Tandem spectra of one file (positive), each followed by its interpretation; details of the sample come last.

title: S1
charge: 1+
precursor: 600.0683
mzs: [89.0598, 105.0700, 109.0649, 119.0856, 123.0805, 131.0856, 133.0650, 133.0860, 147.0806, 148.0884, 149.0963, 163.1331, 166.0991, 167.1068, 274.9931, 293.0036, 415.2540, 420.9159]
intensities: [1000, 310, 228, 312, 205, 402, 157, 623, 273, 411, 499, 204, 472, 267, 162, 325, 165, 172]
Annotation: By mass alone: 163.1331 C8H19O3+, 149.0963 C10H13O+, 133.0860 C6H13O3+, 131.0856 C10H11+, 123.0805 C8H11O+, 119.0856 C9H11+, 109.0649 C7H9O+, 105.0700 C8H9+, 89.0598 C4H9O2+. Eluted at 10.8 min.

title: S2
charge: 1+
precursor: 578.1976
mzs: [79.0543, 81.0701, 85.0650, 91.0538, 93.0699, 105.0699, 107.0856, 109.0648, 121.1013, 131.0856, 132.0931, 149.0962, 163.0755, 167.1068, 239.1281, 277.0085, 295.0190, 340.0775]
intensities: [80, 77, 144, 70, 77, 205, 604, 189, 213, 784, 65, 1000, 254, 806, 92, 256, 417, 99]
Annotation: Ranked ion formulas (unconfirmed): C26H32N3O12+ (100% of fragment height). By mass alone: 149.0962 C10H13O+, 131.0856 C10H11+, 121.1013 C9H13+, 109.0648 C7H9O+, 107.0856 C8H11+, 105.0699 C8H9+, 93.0699 C7H9+, 91.0538 C7H7+, 85.0650 C5H9O+, 81.0701 C6H9+, 79.0543 C6H7+. Eluted at 10.8 min.

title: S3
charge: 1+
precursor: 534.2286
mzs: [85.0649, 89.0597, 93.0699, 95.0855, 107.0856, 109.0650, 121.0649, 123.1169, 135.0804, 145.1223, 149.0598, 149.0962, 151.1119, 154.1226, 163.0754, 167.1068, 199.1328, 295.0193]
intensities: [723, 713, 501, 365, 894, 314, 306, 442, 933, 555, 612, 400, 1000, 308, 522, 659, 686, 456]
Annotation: Ranked ion formulas (unconfirmed): C34H32NO5+ (95% of fragment height). By mass alone: 154.1226 C9H16NO+, 151.1119 C10H15O+, 149.0962 C10H13O+, 145.1223 C8H17O2+, 135.0804 C9H11O+, 123.1169 C9H15+, 121.0649 C8H9O+, 109.0650 C7H9O+, 107.0856 C8H11+, 95.0855 C7H11+, 93.0699 C7H9+, 89.0597 C4H9O2+, 85.0649 C5H9O+. Eluted at 10.8 min.

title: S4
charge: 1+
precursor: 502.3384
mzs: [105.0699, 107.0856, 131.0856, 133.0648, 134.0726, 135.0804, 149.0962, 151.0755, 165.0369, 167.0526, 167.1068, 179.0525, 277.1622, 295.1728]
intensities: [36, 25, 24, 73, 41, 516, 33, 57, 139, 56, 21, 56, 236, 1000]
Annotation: Tentative composition C26H48NO8+. This scan alone may not settle the call. Eluted at 10.9 min.

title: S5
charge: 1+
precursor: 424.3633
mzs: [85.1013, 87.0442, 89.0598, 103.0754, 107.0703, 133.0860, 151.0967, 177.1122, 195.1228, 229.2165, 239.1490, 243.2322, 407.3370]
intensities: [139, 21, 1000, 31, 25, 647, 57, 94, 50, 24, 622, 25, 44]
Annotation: [M+NH4]+ of C22H46O6; probably Laureth-5, CCCCCCCCCCCCOCCOCCOCCOCCOCCO or a near isomer. Class: Organooxygen compounds. (p = 0.80). Eluted at 10.9 min.
Peak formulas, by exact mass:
85.1013 = C6H13+
151.0967 = C6H15O4+
195.1228 = C8H19O5+
239.1490 = C10H23O6+
407.3370 = C22H47O6+ (NH3 lost)
Ranked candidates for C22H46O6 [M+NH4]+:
Laureth-5, CCCCCCCCCCCCOCCOCCOCCOCCOCCO (80%)
none of these (20%)

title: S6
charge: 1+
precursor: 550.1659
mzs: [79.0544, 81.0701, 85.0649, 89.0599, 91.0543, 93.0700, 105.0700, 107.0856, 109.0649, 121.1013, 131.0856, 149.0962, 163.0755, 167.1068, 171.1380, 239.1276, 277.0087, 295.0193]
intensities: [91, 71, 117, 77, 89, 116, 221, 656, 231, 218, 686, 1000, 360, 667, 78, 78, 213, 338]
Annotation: By mass alone: 171.1380 C10H19O2+, 149.0962 C10H13O+, 131.0856 C10H11+, 121.1013 C9H13+, 109.0649 C7H9O+, 107.0856 C8H11+, 105.0700 C8H9+, 93.0700 C7H9+, 91.0543 C7H7+, 89.0599 C4H9O2+, 85.0649 C5H9O+, 81.0701 C6H9+, 79.0544 C6H7+. Eluted at 10.9 min.

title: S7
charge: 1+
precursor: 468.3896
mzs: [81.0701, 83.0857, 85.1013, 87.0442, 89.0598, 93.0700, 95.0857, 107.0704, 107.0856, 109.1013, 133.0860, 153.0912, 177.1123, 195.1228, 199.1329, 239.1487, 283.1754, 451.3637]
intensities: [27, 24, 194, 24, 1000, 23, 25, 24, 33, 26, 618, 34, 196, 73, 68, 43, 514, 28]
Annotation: Likely formula C24H50O7 ([M+NH4]+, ion C24H54NO7+). Class: Organooxygen compounds. (p = 0.82). Eluted at 10.9 min.
Peak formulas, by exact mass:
85.1013 = C6H13+
195.1228 = C8H19O5+
199.1329 = C11H19O3+
239.1487 = C10H23O6+
283.1754 = C12H27O7+
Ranked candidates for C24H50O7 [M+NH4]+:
Hexaethylene glycol monododecyl ether, CCCCCCCCCCCCOCCOCCOCCOCCOCCOCCO (38%)
CCCCCCCCCCC(C)OCCOCCOCCOCCOCCOCCO (in silico) (5%)
none of these (57%)

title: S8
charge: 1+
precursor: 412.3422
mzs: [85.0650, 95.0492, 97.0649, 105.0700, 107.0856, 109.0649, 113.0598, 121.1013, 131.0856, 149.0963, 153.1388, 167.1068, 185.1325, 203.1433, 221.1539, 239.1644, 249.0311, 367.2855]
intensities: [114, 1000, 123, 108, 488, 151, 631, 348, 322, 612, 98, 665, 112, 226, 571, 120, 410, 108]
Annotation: Likely formula C24H42O4 ([M+NH4]+, ion C24H46NO4+). (p = 0.83). Eluted at 10.9 min.
Peak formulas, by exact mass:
85.0650 = C5H9O+
95.0492 = C6H7O+
97.0649 = C6H9O+
105.0700 = C8H9+
107.0856 = C8H11+
109.0649 = C7H9O+
113.0598 = C6H9O2+
121.1013 = C9H13+
131.0856 = C10H11+
149.0963 = C10H13O+
167.1068 = C10H15O2+
185.1325 = C14H17+
203.1433 = C14H19O+
221.1539 = C14H21O2+
239.1644 = C14H23O3+
367.2855 = C22H39O4+ (C2H7N lost)

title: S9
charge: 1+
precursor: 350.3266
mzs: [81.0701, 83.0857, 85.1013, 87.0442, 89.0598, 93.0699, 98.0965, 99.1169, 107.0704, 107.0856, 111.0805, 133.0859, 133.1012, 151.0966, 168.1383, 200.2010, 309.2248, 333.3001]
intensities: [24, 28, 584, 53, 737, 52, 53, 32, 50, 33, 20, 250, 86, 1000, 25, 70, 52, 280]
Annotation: Tentatively 2-[2-(2-tridecoxyethoxy)ethoxy]ethanol, CCCCCCCCCCCCCOCCOCCOCCO or a related isomer (C19H40O4, [M+NH4]+). Class: Organooxygen compounds. (p = 0.56). Eluted at 10.9 min.
Peak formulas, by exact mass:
85.1013 = C6H13+
87.0442 = C4H7O2+
93.0699 = C7H9+
107.0704 = C4H11O3+
133.1012 = C10H13+
151.0966 = C6H15O4+
333.3001 = C19H41O4+ (NH3 lost)
Ranked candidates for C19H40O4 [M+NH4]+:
2-[2-(2-tridecoxyethoxy)ethoxy]ethanol, CCCCCCCCCCCCCOCCOCCOCCO (56%)
none of these (44%)

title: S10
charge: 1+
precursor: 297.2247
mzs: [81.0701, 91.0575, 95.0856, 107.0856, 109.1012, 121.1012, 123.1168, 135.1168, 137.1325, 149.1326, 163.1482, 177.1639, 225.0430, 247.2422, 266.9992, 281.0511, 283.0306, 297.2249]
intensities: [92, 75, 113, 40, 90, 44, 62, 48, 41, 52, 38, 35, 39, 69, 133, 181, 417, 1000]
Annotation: By mass alone: 163.1482 C12H19+, 149.1326 C11H17+, 137.1325 C10H17+, 135.1168 C10H15+, 123.1168 C9H15+, 121.1012 C9H13+, 109.1012 C8H13+, 107.0856 C8H11+, 95.0856 C7H11+, 81.0701 C6H9+. Eluted at 10.9 min.

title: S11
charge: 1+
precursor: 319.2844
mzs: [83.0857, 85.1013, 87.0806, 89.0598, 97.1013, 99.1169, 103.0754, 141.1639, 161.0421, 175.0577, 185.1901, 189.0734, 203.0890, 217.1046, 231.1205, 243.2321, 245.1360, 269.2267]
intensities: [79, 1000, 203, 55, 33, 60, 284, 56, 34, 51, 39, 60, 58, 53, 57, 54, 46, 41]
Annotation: Tentatively Triethylene Glycol Monododecyl Ether, CCCCCCCCCCCCOCCOCCOCCO or a related isomer (C18H38O4, [M+H]+). Class: Organooxygen compounds. (p = 0.57). Eluted at 10.9 min.
Peak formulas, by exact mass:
83.0857 = C6H11+
85.1013 = C6H13+
87.0806 = C5H11O+
99.1169 = C7H15+
103.0754 = C5H11O2+
141.1639 = C10H21+
243.2321 = C15H31O2+ (C3H8O2 lost)

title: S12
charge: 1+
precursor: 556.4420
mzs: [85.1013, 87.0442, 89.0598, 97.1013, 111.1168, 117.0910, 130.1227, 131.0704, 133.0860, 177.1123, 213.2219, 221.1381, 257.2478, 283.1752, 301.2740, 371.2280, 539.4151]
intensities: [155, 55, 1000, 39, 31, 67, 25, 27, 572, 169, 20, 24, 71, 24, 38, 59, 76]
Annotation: Tentatively Octaethylene glycol monododecyl ether, CCCCCCCCCCCCOCCOCCOCCOCCOCCOCCOCCOCCO or a related isomer (C28H58O9, [M+NH4]+). Class: Organooxygen compounds. (p = 0.58). Eluted at 10.9 min.
Peak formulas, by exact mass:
85.1013 = C6H13+
87.0442 = C4H7O2+
89.0598 = C4H9O2+
117.0910 = C6H13O2+
133.0860 = C6H13O3+
177.1123 = C8H17O4+
257.2478 = C16H33O2+
371.2280 = C16H35O9+
539.4151 = C28H59O9+ (NH3 lost)
Ranked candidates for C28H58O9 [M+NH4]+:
Octaethylene glycol monododecyl ether, CCCCCCCCCCCCOCCOCCOCCOCCOCCOCCOCCOCCO (58%)
none of these (42%)

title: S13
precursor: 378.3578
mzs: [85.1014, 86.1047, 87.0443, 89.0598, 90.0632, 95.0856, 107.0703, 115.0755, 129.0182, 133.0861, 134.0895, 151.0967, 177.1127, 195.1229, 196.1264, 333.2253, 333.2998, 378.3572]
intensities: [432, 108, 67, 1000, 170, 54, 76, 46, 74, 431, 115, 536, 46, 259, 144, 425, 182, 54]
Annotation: Tentatively 2-[2-(2-pentadecoxyethoxy)ethoxy]ethanol, CCCCCCCCCCCCCCCOCCOCCOCCO or a related isomer (C21H44O4, [M+NH4]+). Class: Organooxygen compounds. (p = 0.51). Eluted at 10.9 min.
Peak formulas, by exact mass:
85.1014 = C6H13+
87.0443 = C4H7O2+
95.0856 = C7H11+
107.0703 = C4H11O3+
115.0755 = C6H11O2+
151.0967 = C6H15O4+
333.2998 = C19H41O4+ (C2H7N lost)
378.3572 = precursor
Ranked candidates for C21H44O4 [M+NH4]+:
2-[2-(2-pentadecoxyethoxy)ethoxy]ethanol, CCCCCCCCCCCCCCCOCCOCCOCCO (28%)
none of these (72%)

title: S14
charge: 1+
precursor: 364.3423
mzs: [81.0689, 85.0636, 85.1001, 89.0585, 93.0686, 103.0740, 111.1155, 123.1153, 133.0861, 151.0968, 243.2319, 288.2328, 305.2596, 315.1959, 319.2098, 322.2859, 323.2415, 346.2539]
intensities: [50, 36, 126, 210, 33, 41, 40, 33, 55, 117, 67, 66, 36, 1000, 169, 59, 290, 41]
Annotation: Tentative composition C20H46NO4+. This scan alone may not settle the call. Some main peaks are unassigned, so the spectrum may be mixed. Eluted at 11.0 min.

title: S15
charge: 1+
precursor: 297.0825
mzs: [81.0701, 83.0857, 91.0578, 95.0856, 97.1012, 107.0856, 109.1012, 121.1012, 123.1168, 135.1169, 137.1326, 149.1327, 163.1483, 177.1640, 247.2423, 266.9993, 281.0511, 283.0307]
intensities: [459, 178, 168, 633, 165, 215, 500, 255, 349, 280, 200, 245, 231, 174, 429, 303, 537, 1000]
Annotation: Likely metal adduct ion. This scan alone may not settle the call. (p = 0.78). Eluted at 11.0 min.

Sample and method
Source given for the study: environmental samples
Instrument: Q Exactive
Study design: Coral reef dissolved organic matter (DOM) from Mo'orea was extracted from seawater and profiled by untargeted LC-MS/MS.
Setting: coral reef, Mo'orea
Material: seawater DOM (PPL extract)
Method: Q Exactive LC-MS/MS, PPL extract
Dataset: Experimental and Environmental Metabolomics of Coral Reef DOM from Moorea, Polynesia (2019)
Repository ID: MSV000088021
